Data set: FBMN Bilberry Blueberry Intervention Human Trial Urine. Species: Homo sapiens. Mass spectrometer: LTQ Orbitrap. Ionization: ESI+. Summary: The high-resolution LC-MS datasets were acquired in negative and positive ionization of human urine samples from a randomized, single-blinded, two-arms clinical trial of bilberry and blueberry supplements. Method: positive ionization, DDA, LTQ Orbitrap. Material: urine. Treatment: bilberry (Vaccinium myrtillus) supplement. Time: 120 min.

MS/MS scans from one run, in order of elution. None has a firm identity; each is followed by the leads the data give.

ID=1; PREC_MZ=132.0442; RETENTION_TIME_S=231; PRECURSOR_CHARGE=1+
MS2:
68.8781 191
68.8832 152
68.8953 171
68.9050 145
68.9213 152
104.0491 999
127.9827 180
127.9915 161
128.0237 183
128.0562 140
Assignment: C8H6NO+; most likely C8H5NO as [M+H]+. No structure assigned. Much of the strong signal is not assigned to this ion.

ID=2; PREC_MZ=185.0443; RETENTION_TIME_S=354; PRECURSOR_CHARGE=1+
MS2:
68.8878 44
68.8916 74
68.9083 42
110.0643 103
127.9685 66
128.0133 50
128.0209 43
128.0862 48
139.0022 999
143.0302 65
156.9776 42
157.0127 459 = C6H5O5+
167.0341 85 = C8H7O4+
167.1062 42
Assignment: C8H9O5+; most likely C8H8O5 as [M+H]+. No structure assigned. Estimated probability 0.84.

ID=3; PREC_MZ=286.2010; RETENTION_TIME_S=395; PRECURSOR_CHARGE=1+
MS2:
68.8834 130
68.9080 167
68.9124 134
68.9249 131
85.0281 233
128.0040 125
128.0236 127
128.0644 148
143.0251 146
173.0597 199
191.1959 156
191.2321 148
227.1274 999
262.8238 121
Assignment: Composition C15H28NO4+; not identified further. Much of the strong signal is not assigned to this ion.

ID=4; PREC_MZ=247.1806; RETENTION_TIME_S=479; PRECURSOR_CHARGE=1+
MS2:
68.8810 126
68.8984 69
68.9042 80
68.9096 100
68.9211 81
122.0960 999 = C8H12N+
128.0164 64
128.0578 74
128.1129 80
143.0319 91
156.9779 64
191.1656 62
191.1871 107
191.2242 103
Assignment: Tentative composition C15H23N2O+. Estimated probability 0.67.
